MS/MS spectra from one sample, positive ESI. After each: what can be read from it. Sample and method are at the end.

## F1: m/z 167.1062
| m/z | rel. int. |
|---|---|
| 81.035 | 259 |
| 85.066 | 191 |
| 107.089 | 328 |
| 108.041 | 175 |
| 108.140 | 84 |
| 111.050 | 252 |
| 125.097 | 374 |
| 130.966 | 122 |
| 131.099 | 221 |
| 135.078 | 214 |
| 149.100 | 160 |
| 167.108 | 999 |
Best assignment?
Best ion formula, uncertain: C10H15O2+. It comes off at 3.1 min.

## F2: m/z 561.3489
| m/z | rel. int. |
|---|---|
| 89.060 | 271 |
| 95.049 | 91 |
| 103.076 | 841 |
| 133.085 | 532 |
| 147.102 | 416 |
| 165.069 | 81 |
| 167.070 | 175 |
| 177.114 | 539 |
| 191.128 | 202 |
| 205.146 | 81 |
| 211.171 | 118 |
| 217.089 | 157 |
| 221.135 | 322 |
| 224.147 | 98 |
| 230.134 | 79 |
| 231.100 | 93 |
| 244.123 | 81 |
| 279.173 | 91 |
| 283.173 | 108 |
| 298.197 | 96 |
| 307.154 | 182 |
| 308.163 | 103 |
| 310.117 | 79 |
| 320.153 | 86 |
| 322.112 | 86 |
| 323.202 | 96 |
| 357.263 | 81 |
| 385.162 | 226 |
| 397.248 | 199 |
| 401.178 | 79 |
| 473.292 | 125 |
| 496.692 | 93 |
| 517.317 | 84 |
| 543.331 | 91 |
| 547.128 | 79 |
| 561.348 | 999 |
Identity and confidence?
Likely formula C25H52O13 ([M+H]+, ion C25H53O13+). It comes off at 3.1 min.
Chance of each structure for C25H52O13 [M+H]+: COCCOCCOCCOCCOCCOCCOCCOCCOCCOCCOCCOCCO: 0.38; CC(O)COCCOCCOCCOCCOCCOCCOCCOCCOCCOCCOCCO: 0.09; COCCOCCOCCCCOOCCOCCOCCOCCOCCOCCOCCOCCO: 0.05; not listed: 0.48
Peak formulas, by exact mass: 89.060 C4H9O2+; 95.049 C6H7O+; 103.076 C5H11O2+; 133.085 C6H13O3+; 147.102 C7H15O3+; 165.069 C13H9+; 167.070 C9H11O3+; 177.114 C8H17O4+; 191.128 C9H19O4+; 205.146 C10H21O4+; 211.171 C13H23O2+; 221.135 C17H17+; 231.100 C14H15O3+; 279.173 C20H23O+; 283.173 C12H27O7+; 307.154 C17H23O5+; 397.248 C18H37O9+ (C7H16O4 lost); 473.292 C21H45O11+ (C4H8O2 lost); 517.317 C23H49O12+ (C2H4O lost); 561.348 precursor

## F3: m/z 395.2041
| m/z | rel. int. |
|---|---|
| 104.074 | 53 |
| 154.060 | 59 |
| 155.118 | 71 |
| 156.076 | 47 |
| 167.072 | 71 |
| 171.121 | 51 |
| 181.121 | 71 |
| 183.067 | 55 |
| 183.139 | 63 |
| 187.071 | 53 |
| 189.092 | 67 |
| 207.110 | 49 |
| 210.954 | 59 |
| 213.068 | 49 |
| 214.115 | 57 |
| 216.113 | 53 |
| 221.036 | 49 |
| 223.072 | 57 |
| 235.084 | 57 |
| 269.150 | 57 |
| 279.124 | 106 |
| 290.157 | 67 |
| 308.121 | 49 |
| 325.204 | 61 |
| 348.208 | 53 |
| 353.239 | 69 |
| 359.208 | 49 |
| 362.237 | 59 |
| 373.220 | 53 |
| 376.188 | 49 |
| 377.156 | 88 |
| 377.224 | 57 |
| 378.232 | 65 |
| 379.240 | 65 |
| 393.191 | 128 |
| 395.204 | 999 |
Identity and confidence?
Best ion formula, uncertain: C19H32NaO7+. This ion alone may not settle the call. It comes off at 3.1 min.

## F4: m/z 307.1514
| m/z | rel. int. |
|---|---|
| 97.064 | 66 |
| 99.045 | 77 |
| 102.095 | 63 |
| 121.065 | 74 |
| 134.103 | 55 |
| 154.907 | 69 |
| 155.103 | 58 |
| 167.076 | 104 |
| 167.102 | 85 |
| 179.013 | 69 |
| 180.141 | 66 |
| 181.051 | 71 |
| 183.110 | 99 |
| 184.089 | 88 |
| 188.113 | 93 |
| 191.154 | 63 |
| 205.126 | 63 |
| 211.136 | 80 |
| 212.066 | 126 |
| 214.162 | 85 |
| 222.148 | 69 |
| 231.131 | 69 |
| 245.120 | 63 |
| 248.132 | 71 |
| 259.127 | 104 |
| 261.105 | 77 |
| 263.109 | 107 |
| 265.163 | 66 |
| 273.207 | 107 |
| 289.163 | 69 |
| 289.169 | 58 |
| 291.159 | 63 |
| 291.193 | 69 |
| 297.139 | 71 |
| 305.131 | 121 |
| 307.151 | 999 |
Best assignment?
Best ion formula, uncertain: C17H23O5+. This scan alone may not settle the call. It comes off at 3.2 min.

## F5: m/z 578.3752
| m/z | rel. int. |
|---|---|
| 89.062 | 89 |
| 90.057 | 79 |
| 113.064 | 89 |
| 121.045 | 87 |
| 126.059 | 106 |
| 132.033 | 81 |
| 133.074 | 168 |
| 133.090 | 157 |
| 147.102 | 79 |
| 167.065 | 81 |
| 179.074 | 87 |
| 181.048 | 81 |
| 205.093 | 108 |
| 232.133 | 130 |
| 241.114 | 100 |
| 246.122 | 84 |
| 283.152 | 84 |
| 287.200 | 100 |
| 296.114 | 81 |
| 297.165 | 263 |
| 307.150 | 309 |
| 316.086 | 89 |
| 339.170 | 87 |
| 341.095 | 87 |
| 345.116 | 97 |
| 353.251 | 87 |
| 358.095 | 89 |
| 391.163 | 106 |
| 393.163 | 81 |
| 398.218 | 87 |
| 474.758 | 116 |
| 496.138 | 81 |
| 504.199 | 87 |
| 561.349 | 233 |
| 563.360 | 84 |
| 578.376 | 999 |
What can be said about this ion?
Best ion formula, uncertain: C25H56NO13+. This ion alone may not settle the call. It comes off at 3.2 min.

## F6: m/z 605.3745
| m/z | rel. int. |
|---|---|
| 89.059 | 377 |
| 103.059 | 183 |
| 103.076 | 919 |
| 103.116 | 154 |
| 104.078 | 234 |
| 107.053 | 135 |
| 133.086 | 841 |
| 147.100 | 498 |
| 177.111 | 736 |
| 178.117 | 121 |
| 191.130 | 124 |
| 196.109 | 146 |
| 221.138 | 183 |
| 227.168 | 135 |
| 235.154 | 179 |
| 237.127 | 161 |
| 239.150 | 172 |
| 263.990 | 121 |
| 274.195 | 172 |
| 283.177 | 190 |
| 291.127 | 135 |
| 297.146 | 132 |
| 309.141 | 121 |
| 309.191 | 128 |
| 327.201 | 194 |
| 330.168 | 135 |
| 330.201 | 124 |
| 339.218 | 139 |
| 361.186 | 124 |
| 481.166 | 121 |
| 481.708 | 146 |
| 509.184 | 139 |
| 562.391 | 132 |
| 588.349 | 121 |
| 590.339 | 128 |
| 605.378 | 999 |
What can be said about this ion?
[M+H]+ of C27H56O14; best candidate, uncertain: COCCOCCOCCOCCOCCOCCOCCOCCOCCOCCOCCOCCOCCO. It comes off at 3.2 min.
Chance of each structure for C27H56O14 [M+H]+: COCCOCCOCCOCCOCCOCCOCCOCCOCCOCCOCCOCCOCCO: 0.64; not listed: 0.36
Peak formulas, by exact mass: 89.059 C4H9O2+; 103.076 C5H11O2+; 133.086 C6H13O3+; 147.100 C7H15O3+; 177.111 C8H17O4+; 191.130 C9H19O4+; 221.138 C10H21O5+; 235.154 C11H23O5+; 237.127 C17H17O+; 239.150 C10H23O6+; 283.177 C12H27O7+; 297.146 C19H21O3+; 309.191 C14H29O7+; 327.201 C14H31O8+; 605.378 precursor

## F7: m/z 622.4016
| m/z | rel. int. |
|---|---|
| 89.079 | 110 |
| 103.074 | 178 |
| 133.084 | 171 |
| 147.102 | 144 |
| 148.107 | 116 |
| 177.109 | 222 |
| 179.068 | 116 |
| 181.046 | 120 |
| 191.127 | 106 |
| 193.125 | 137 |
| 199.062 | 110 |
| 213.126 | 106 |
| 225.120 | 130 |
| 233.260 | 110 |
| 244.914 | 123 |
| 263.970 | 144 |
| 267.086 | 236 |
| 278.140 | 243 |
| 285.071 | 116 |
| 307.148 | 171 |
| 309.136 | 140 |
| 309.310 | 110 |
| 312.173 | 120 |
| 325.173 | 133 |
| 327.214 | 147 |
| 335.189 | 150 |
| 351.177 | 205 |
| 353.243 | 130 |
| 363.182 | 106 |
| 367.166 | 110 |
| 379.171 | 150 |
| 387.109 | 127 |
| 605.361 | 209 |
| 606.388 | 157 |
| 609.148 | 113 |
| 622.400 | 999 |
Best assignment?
Best ion formula, uncertain: C27H60NO14+. This scan alone may not settle the call. It comes off at 3.2 min.

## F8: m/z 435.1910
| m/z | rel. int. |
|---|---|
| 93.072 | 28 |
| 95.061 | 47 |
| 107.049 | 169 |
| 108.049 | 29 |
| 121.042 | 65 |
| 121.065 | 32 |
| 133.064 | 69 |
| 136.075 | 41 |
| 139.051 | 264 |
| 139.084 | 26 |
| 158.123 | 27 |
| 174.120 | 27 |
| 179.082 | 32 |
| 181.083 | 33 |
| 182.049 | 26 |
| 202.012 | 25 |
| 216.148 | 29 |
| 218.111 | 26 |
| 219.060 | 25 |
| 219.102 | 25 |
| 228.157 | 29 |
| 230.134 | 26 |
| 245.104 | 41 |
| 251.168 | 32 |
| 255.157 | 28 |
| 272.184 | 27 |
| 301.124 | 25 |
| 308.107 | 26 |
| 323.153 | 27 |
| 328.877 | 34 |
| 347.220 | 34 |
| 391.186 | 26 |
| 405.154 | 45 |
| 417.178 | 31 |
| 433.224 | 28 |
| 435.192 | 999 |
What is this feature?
Neutral losses: H2O to 417.178. By mass alone: 93.072 C7H9+. Candidate ion formulas, none certain: C17H31N4O7S+ 0.12. It comes off at 3.2 min.

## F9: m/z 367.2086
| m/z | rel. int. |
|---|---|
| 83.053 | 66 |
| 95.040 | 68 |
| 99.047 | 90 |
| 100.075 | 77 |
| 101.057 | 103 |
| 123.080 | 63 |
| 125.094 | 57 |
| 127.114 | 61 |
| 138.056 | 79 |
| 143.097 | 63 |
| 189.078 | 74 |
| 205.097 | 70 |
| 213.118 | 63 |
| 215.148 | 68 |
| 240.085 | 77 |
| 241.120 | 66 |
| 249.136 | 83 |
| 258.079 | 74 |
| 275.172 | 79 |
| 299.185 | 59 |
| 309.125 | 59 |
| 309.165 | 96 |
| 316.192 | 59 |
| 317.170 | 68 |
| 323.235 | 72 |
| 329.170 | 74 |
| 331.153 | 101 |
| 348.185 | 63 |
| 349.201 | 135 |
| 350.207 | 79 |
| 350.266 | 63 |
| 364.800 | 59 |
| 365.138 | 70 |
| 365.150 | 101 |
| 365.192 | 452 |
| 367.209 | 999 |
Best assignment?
Best ion formula, uncertain: C18H32NaO6+. This ion alone may not settle the call. It comes off at 3.2 min.

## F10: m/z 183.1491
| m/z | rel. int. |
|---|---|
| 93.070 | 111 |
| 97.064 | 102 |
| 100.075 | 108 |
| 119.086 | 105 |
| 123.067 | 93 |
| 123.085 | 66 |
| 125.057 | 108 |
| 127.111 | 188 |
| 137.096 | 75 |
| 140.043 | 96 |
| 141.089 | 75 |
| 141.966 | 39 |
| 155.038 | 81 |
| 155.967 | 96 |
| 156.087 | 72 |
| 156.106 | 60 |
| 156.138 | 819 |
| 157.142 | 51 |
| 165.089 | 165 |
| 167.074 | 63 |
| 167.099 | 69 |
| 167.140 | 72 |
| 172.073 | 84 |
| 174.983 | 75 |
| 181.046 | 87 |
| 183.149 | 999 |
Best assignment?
Best ion formula, uncertain: C10H19N2O+. It comes off at 3.2 min.
Peak formulas, by exact mass: 93.070 C7H9+ (C3H10N2O lost); 97.064 C6H9O+ (C4H10N2 lost); 100.075 C5H10NO+ (C5H9N lost); 119.086 C9H11+ (CH8N2O lost); 127.111 C8H15O+ (C2H4N2 lost); 137.096 C9H13O+ (CH6N2 lost); 156.138 C9H18NO+ (HCN lost); 183.149 precursor

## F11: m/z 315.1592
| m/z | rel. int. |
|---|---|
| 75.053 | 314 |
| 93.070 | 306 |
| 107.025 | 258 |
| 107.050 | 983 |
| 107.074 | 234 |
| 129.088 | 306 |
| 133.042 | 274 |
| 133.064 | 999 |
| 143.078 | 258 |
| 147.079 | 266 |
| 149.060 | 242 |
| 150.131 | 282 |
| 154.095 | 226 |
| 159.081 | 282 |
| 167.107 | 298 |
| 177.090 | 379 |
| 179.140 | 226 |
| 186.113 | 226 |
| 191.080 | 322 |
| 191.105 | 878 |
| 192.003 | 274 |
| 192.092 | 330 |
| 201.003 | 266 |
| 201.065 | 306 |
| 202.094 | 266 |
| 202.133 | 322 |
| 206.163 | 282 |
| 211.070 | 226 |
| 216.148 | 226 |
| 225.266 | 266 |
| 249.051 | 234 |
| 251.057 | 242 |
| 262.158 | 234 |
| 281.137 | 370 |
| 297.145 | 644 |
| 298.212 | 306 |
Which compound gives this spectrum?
Likely formula C19H22O4 ([M+H]+, ion C19H23O4+). It comes off at 3.3 min.

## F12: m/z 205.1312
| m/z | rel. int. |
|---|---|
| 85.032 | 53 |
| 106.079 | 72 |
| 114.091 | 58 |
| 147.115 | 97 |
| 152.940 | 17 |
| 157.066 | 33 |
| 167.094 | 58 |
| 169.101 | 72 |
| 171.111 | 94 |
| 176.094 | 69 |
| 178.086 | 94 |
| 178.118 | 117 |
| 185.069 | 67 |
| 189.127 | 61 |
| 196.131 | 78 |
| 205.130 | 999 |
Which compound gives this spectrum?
Best ion formula, uncertain: C10H18N2NaO+. This scan alone may not settle the call. It comes off at 3.3 min.

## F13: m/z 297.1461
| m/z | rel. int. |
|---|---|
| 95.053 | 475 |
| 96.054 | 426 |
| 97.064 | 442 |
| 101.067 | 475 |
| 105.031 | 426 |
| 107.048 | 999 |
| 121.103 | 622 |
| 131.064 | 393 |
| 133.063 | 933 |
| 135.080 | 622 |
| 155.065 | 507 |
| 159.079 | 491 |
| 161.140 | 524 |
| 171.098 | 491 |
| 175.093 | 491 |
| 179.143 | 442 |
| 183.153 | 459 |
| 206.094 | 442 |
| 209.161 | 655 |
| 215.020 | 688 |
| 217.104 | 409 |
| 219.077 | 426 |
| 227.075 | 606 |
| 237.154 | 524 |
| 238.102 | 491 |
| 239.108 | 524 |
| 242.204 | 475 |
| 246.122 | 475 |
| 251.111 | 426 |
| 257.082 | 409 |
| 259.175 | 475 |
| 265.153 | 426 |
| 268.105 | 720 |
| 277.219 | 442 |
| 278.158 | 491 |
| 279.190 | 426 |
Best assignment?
Best ion formula, uncertain: C19H21O3+. This scan alone may not settle the call. Some main peaks are unassigned, so the spectrum may be mixed. It comes off at 3.3 min.

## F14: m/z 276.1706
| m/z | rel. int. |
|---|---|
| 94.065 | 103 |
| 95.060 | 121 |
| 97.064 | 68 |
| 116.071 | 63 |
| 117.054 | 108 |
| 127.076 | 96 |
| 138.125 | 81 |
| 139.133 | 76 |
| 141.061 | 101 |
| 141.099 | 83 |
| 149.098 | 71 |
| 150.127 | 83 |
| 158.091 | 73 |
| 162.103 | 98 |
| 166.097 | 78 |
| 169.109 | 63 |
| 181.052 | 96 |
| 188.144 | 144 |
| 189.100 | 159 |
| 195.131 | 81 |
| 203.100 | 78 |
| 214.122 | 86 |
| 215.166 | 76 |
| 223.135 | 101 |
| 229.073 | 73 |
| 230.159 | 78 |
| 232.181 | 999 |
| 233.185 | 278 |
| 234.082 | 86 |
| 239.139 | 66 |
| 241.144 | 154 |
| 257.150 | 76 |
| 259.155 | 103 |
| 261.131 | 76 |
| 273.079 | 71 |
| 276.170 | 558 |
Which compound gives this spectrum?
Composition C15H22N3O2+; not identified further. This scan alone may not settle the call. It comes off at 3.3 min.
Chance of each structure for C15H21N3O2 [M+H]+: CCCCCc1cccn1C(Cc1cnc[nH]1)C(=O)O (in silico): 0.10; not listed: 0.90
Peak formulas, by exact mass: 94.065 C6H8N+ (C9H14N2O2 lost); 95.060 C5H7N2+ (C10H15NO2 lost); 116.071 C5H10NO2+ (C10H12N2 lost); 127.076 C7H11O2+ (C8H11N3 lost); 150.127 C10H16N+ (C5H6N2O2 lost); 162.103 C9H12N3+ (C6H10O2 lost); 166.097 C8H12N3O+ (C7H10O lost); 188.144 C13H18N+ (C2H4N2O2 lost); 189.100 C11H13N2O+ (C4H9NO lost); 214.122 C14H16NO+ (CH6N2O lost); 232.181 C14H22N3+ (CO2 lost); 276.170 precursor

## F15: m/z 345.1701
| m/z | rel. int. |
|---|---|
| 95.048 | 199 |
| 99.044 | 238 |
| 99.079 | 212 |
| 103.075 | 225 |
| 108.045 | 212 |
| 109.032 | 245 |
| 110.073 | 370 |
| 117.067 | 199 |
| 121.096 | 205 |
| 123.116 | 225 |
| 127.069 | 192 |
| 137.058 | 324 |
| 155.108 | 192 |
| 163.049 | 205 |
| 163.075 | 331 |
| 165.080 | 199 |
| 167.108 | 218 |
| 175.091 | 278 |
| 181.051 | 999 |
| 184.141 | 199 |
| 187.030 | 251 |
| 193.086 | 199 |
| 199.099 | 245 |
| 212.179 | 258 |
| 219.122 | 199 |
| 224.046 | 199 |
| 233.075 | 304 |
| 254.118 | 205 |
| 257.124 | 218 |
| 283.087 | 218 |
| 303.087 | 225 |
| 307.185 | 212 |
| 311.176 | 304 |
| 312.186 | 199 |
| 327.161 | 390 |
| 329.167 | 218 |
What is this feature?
Best ion formula, uncertain: C20H25O5+. It comes off at 3.3 min.

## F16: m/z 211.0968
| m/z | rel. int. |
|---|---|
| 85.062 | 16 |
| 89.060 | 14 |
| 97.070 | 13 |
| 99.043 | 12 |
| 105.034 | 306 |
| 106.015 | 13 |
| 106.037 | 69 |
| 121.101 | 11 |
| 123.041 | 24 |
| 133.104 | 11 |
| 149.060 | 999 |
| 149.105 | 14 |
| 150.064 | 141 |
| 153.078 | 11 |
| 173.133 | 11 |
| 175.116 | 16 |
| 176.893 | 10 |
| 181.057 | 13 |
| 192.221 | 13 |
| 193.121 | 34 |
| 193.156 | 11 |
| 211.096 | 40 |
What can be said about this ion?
Likely 2-(2-Hydroxyethoxy)ethyl benzoate, O=C(OCCOCCO)c1ccccc1 (C11H14O4, [M+H]+). This scan alone may not settle the call. It comes off at 3.3 min.
Chance of each structure for C11H14O4 [M+H]+: 2-(2-Hydroxyethoxy)ethyl benzoate, O=C(OCCOCCO)c1ccccc1: 0.76; not listed: 0.24
Peak formulas, by exact mass: 105.034 C7H5O+ benzoyl; 149.060 C9H9O2+ (*CCOC(=O)c1ccccc1); 211.096 precursor

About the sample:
Organism or sample type: Homo sapiens
Mass spectrometer: maXis
Run details: clinical group: healthy; material: skin swab, upper back; method: reverse phase C18, positive ESI, Maxis Impact II; time: Week 8
Study: Lululemon clothes study
